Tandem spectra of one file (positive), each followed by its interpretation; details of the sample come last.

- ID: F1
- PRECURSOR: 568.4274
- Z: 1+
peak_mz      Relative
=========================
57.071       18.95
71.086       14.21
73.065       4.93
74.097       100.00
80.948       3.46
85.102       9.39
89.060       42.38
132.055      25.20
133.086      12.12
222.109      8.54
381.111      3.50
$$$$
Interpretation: Low-mass fragments fit 89.060 C4H9O2+, 85.102 C6H13+, 74.097 C4H12N+, 71.086 C5H11+. No confident formula. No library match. tR 11.3 min.

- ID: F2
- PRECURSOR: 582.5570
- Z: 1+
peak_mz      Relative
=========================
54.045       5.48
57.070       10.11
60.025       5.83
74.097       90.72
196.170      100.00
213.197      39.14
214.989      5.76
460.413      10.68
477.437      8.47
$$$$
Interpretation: Low-mass fragments fit 74.097 C4H12N+, 57.070 C4H9+. Formula candidates: C35H72N3O3+ (score 0.28, explains 68%). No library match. tR 11.4 min.

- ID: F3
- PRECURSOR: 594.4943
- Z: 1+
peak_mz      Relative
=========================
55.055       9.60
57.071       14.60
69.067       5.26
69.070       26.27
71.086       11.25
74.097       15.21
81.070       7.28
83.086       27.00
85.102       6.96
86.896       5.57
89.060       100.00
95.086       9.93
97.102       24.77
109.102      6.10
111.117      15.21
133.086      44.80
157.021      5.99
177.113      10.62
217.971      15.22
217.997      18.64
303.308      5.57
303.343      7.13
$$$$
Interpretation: Tentatively CCCCCCCCC=CCCCCCCCCOCCOCCOCCOCCOCCOCCOCCO or a related isomer (C32H64O8, [M+NH4]+). Estimated probability 0.58. tR 11.4 min.
Structure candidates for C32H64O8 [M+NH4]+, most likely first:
  CCCCCCCCC=CCCCCCCCCOCCOCCOCCOCCOCCOCCOCCO, p=58%
  other, p=42%
Peak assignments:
  m/z 111.117 C8H15+
  m/z 109.102 C8H13+
  m/z 97.102 C7H13+
  m/z 95.086 C7H11+
  m/z 85.102 C6H13+
  m/z 83.086 C6H11+
  m/z 81.070 C6H9+
  m/z 71.086 C5H11+
  m/z 69.070 C5H9+
  m/z 57.071 C4H9+
  m/z 55.055 C4H7+

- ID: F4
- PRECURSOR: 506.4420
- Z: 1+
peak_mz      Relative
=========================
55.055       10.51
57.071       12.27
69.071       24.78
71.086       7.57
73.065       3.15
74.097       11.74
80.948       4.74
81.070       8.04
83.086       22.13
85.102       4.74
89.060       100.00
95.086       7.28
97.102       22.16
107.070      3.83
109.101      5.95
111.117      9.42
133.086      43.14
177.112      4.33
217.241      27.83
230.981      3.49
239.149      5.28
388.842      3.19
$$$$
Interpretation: Tentatively CCCCCCCCC=CCCCCCCCCOCCOCCOCCOCCOCCO or a related isomer (C28H56O6, [M+NH4]+). Class: Organooxygen compounds. Estimated probability 0.60. tR 11.4 min.
Structure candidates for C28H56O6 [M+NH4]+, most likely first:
  CCCCCCCCC=CCCCCCCCCOCCOCCOCCOCCOCCO, p=60%
  other, p=40%
Peak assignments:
  m/z 239.149 C10H23O6+
  m/z 111.117 C8H15+
  m/z 109.101 C8H13+
  m/z 97.102 C7H13+
  m/z 95.086 C7H11+
  m/z 85.102 C6H13+
  m/z 83.086 C6H11+
  m/z 81.070 C6H9+
  m/z 71.086 C5H11+
  m/z 69.071 C5H9+
  m/z 57.071 C4H9+
  m/z 55.055 C4H7+

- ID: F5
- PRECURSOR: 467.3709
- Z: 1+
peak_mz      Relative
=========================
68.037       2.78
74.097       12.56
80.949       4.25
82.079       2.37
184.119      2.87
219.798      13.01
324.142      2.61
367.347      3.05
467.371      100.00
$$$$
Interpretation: Composition C26H52NaO5+; not identified further. Another ion of the same compound would help confirm this. tR 11.4 min.

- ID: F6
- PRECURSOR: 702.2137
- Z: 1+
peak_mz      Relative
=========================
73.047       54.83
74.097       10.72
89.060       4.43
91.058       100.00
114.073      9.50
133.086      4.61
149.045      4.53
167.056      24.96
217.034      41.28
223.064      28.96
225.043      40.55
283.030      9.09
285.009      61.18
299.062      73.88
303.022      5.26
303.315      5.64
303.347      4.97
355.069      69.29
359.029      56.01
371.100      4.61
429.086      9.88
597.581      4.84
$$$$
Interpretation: Reads as siloxane background ion. Estimated probability 0.95. tR 11.5 min.

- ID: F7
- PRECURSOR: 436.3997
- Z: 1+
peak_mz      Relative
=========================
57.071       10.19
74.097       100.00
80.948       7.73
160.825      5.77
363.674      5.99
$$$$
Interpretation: Composition C24H54NO5+; not identified further. Class: Organooxygen compounds. This scan alone may not settle the call. Estimated probability 0.97. tR 11.5 min.
Peak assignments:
  m/z 57.071 C4H9+

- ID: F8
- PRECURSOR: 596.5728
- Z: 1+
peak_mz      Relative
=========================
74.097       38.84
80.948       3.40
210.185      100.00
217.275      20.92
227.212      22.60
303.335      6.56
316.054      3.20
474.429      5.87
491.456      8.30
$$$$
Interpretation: Low-mass fragments fit 74.097 C4H12N+. Formula candidates: C36H74N3O3+ (score 0.09, explains 41%). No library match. tR 11.6 min.

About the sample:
Source given for the study: environmental samples
MS platform: Q Exactive
Study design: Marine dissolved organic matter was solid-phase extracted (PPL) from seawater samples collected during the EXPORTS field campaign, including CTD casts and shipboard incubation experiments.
Sample: setting: CTD cast seawater; method: LC-MS/MS positive mode, Q Exactive; material: seawater dissolved organic matter (PPL extract)
Study: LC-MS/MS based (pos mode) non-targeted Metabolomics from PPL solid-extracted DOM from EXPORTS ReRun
